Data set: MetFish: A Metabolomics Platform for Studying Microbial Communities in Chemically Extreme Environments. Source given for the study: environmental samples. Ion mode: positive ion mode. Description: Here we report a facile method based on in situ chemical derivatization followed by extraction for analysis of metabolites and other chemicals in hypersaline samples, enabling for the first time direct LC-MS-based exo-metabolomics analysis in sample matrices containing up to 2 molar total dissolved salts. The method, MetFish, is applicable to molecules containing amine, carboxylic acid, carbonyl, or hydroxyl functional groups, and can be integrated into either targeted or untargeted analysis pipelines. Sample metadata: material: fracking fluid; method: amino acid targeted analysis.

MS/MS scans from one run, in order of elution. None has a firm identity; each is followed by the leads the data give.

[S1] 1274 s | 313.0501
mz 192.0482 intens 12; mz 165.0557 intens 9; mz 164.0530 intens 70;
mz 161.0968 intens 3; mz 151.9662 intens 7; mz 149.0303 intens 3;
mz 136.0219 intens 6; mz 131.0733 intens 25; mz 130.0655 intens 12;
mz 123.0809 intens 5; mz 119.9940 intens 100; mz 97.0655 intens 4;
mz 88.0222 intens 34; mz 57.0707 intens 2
Best ion formula, uncertain: C13H17N2OS3+.
Fragment ions: 88.0222: C3H6NS+ | 119.9940: C3H6NS2+ | 123.0809: C8H11O+ | 130.0655: C9H8N+ | 131.0733: C9H9N+• | 136.0219: C7H6NS+ | 164.0530: C9H10NS+ | 192.0482: C10H10NOS+

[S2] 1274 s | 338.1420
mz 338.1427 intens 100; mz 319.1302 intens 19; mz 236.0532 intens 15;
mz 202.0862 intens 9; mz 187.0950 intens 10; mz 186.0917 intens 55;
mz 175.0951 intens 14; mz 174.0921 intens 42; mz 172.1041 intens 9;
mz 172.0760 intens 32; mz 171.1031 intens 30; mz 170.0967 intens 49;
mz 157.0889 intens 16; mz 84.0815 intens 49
Best ion formula, uncertain: C17H24NO4S+.
Fragment ions: 84.0815: C5H10N+ | 157.0889: C11H11N+• | 172.0760: C11H10NO+ | 186.0917: C12H12NO+ | 236.0532: C15H10NS+ | 338.1427: precursor

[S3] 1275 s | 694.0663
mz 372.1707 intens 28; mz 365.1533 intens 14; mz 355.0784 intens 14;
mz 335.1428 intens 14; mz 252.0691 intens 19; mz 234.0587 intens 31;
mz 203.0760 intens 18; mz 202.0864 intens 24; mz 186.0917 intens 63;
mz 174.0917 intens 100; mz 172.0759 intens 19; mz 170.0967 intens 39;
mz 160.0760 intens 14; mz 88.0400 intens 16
By mass alone: 88.0400 C3H6NO2+. Formula: undetermined. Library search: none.

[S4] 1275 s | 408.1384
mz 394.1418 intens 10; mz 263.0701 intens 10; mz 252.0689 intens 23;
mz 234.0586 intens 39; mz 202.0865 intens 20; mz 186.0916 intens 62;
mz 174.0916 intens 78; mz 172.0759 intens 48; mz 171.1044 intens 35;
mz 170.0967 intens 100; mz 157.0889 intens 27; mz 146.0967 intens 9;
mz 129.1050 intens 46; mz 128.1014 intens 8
Tentatively Cc1noc(NS(=O)(=O)c2cccc3c(N(C)C)cccc23)c1-c1ccccc1 or a related isomer (C22H21N3O3S, [M+H]+). Class: Naphthalenes.
Fragment ions: 146.0967: C10H12N+ | 157.0889: C11H11N+• | 172.0759: C11H10NO+ | 186.0916: C12H12NO+ | 202.0865: C12H12NO2+ | 234.0586: C12H12NO2S+

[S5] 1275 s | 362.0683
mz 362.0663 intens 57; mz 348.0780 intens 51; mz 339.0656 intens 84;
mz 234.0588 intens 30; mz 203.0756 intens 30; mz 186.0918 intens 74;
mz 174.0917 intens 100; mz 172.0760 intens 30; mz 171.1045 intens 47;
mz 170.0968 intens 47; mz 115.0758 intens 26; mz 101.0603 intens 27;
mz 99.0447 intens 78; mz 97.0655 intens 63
By mass alone: 115.0758 C6H11O2+, 101.0603 C5H9O2+, 99.0447 C5H7O2+, 97.0655 C6H9O+. Formula: undetermined. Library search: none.

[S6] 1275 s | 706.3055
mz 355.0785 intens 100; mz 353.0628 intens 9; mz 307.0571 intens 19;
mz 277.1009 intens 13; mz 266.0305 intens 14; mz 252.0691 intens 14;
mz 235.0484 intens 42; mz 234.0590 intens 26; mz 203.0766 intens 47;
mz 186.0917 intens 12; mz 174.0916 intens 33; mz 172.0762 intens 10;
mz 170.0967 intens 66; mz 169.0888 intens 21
Formula: undetermined. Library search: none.

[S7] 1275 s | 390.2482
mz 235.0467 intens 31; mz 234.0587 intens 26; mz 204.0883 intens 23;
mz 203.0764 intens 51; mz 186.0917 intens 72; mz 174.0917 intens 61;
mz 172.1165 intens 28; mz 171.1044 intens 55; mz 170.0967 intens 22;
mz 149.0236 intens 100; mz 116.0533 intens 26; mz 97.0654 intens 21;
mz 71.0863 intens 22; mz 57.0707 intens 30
Best ion formula, uncertain: C19H36NO7+. The call may need more than this one scan.
Fragment ions: 57.0707: C4H9+ | 71.0863: C5H11+ | 97.0654: C6H9O+ | 149.0236: C8H5O3+ | 186.0917: C12H12NO+ | 204.0883: C8H14NO5+

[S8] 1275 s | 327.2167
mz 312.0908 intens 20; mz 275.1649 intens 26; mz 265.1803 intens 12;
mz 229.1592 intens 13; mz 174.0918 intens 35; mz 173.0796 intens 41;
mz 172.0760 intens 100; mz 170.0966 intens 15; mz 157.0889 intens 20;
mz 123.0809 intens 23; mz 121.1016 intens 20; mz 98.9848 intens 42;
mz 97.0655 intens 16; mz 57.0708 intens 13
By mass alone: 123.0809 C8H11O+, 121.1016 C9H13+, 97.0655 C6H9O+, 57.0708 C4H9+. Formula: undetermined. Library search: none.

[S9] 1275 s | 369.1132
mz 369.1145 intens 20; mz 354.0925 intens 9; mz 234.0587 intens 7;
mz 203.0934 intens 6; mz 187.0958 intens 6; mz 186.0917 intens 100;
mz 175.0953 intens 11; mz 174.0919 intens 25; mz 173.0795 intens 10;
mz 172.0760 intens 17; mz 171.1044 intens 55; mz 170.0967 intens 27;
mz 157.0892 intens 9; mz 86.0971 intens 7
By mass alone: 86.0971 C5H12N+. Formula: undetermined. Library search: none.

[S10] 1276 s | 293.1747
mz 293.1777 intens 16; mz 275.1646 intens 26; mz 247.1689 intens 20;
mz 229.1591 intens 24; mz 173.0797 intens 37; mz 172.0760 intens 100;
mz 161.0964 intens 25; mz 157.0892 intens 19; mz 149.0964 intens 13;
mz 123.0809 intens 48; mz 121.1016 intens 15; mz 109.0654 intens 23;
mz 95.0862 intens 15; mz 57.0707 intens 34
Ion formula C17H25O4+; adduct and structure open.
Fragment ions: 57.0707: C4H9+ | 95.0862: C7H11+ | 109.0654: C7H9O+ | 121.1016: C9H13+ | 123.0809: C8H11O+ | 149.0964: C10H13O+ | 161.0964: C11H13O+ | 229.1591: C16H21O+ loss of CH2O2 + H2O | 275.1646: C17H23O3+ loss of H2O | 293.1777: precursor

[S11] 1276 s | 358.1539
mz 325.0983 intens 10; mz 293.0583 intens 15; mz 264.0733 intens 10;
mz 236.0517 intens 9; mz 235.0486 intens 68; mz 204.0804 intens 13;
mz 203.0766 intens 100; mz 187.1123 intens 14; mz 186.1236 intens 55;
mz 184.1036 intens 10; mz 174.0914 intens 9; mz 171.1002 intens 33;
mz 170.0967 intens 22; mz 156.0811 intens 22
By mass alone: 156.0811 C11H10N+. Formula: undetermined. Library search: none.

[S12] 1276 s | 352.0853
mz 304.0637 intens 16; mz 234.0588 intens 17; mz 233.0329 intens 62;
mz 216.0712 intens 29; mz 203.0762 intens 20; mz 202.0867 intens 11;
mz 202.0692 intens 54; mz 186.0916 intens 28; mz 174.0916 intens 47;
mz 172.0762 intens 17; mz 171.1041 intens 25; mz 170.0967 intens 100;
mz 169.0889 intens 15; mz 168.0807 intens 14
Formula: undetermined. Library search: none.

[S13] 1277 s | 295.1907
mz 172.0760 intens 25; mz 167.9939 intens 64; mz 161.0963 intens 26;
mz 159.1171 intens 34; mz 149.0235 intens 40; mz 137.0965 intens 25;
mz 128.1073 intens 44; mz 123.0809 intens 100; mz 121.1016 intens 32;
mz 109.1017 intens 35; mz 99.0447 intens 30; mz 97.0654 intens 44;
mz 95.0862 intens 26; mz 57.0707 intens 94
By mass alone: 159.1171 C12H15+, 123.0809 C8H11O+, 121.1016 C9H13+, 109.1017 C8H13+, 99.0447 C5H7O2+, 97.0654 C6H9O+, 95.0862 C7H11+, 57.0707 C4H9+. Formula: undetermined. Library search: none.

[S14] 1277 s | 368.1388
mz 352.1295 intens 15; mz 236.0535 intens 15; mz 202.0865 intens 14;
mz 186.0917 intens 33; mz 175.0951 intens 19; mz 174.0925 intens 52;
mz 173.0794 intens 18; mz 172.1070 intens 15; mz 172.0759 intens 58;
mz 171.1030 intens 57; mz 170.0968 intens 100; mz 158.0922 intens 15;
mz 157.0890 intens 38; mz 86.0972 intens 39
By mass alone: 86.0972 C5H12N+. Formula: undetermined. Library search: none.

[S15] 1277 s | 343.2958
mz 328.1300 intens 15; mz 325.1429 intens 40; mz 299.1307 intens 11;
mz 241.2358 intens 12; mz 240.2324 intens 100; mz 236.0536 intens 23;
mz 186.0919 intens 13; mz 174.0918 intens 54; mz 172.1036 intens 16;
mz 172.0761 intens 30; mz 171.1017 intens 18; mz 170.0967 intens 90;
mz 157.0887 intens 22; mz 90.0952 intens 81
Best ion formula, uncertain: C19H39N2O3+.

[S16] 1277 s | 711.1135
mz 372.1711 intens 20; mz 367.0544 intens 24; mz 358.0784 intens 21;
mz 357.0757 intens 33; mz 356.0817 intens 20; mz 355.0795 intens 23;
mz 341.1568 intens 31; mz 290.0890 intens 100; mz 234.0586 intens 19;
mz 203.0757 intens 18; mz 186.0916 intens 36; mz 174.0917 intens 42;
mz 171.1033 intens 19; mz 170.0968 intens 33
Formula: undetermined. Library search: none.

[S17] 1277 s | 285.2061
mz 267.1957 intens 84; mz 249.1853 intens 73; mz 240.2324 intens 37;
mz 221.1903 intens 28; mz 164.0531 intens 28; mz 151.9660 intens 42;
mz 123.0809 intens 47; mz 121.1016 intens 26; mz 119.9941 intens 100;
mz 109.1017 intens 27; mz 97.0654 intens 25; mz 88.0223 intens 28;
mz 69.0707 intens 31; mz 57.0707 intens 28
Ion formula C16H29O4+; adduct and structure open. This ion alone may not settle the call.
Fragment ions: 57.0707: C4H9+ | 69.0707: C5H9+ | 97.0654: C6H9O+ | 109.1017: C8H13+ | 121.1016: C9H13+ | 123.0809: C8H11O+ | 221.1903: C15H25O+ loss of CH2O2 + H2O | 249.1853: C16H25O2+ loss of 2 H2O | 267.1957: C16H27O3+ loss of H2O

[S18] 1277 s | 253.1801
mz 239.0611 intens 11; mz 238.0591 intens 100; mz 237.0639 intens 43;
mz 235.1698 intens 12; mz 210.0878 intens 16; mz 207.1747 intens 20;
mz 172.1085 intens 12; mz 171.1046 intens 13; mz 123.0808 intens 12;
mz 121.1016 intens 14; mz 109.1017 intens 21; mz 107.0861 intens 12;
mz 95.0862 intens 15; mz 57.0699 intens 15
C15H25O3+; most likely C15H24O3 as [M+H]+. No structure assigned.

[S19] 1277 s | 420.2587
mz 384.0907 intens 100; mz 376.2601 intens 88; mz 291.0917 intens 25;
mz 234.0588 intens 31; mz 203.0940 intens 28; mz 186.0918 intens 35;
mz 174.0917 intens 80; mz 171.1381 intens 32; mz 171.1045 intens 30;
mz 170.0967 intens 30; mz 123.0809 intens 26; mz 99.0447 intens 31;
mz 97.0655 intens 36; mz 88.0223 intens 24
By mass alone: 123.0809 C8H11O+, 99.0447 C5H7O2+, 97.0655 C6H9O+. Formula: undetermined. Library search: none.

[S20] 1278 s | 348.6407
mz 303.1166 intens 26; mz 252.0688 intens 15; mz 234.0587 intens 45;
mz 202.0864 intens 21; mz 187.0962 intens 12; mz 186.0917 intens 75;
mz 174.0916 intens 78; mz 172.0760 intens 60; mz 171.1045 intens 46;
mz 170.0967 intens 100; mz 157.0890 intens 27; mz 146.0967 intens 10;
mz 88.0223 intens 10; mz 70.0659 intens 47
By mass alone: 146.0967 C10H12N+, 70.0659 C4H8N+. Formula: undetermined. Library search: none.

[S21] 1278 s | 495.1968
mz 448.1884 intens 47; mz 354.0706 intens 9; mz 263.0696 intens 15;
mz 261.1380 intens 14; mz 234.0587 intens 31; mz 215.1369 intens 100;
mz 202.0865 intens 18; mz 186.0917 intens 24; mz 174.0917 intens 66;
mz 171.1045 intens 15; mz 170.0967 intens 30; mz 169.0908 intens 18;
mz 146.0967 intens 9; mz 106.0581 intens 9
By mass alone: 146.0967 C10H12N+. Formula: undetermined. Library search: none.

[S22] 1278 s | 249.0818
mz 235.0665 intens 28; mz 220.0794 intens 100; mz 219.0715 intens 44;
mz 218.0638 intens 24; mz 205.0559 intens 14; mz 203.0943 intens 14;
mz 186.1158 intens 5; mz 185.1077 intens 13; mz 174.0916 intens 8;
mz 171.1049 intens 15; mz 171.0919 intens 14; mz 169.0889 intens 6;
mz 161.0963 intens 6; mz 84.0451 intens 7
Losses from the precursor: CH2O to 219.0715. By mass alone: 84.0451 C4H6NO+. Tentative formulas, best first: C11H13N4OS+ (score 0.13, explains 80%). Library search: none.

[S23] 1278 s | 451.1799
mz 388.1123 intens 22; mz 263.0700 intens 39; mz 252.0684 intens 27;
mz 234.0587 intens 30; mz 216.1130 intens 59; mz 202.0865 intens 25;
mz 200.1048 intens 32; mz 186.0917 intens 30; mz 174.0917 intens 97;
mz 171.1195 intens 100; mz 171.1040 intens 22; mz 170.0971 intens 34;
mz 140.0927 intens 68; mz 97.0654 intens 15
By mass alone: 97.0654 C6H9O+. Formula: undetermined. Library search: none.

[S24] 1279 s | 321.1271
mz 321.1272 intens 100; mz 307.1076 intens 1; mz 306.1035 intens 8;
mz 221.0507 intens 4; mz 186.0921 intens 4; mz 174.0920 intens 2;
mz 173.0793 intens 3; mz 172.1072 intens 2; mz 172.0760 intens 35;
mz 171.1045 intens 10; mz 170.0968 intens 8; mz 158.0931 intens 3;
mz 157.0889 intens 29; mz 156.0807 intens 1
Best ion formula, uncertain: C16H21N2O3S+. This ion alone may not settle the call.
Fragment ions: 157.0889: C11H11N+• | 172.0760: C11H10NO+ | 186.0921: C12H12NO+ | 221.0507: C11H11NO2S+• | 321.1272: precursor

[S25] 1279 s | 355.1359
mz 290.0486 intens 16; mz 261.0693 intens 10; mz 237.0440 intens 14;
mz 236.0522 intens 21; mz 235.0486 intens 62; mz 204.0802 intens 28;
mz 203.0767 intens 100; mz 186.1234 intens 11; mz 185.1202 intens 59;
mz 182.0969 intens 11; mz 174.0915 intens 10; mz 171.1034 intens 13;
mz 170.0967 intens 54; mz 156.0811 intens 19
Formula: undetermined. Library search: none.

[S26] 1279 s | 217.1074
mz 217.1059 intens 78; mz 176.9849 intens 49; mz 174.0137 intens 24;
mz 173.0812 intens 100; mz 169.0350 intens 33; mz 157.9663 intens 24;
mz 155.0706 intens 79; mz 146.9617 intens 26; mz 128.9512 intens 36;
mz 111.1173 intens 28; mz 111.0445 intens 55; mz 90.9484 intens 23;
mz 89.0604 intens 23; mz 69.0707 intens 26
By mass alone: 111.1173 C8H15+, 111.0445 C6H7O2+, 89.0604 C4H9O2+, 69.0707 C5H9+. Formula: undetermined. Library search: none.

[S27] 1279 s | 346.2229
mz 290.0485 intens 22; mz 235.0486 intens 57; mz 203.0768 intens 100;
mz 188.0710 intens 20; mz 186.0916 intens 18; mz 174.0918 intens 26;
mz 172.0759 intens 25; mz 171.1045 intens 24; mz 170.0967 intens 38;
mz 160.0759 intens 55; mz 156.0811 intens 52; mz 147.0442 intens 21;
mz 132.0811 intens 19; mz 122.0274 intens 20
Best ion formula, uncertain: C17H32NO6+. The call may need more than this one scan.
Fragment ions: 147.0442: C9H7O2+ | 156.0811: C11H10N+ | 160.0759: C10H10NO+ | 172.0759: C11H10NO+ | 186.0916: C12H12NO+ | 188.0710: C11H10NO2+

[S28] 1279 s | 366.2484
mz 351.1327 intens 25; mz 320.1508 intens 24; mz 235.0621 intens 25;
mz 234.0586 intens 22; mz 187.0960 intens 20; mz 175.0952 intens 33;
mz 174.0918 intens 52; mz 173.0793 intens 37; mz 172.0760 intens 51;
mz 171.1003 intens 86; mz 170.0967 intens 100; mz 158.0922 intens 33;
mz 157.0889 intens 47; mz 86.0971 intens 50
By mass alone: 86.0971 C5H12N+. Formula: undetermined. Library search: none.

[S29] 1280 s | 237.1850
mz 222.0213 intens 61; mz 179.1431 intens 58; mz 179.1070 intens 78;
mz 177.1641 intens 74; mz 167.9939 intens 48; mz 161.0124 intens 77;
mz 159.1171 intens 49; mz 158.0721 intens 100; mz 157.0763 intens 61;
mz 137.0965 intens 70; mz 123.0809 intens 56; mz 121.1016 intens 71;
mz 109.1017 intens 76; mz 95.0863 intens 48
Ion formula C15H25O2+; adduct and structure open.
Fragment ions: 95.0863: C7H11+ | 109.1017: C8H13+ | 121.1016: C9H13+ | 123.0809: C8H11O+ | 137.0965: C9H13O+ | 159.1171: C12H15+ loss of C3H10O2 | 177.1641: C13H21+ loss of C2H4O2 | 179.1070: C11H15O2+ loss of C4H10 | 179.1431: C12H19O+ loss of C3H6O
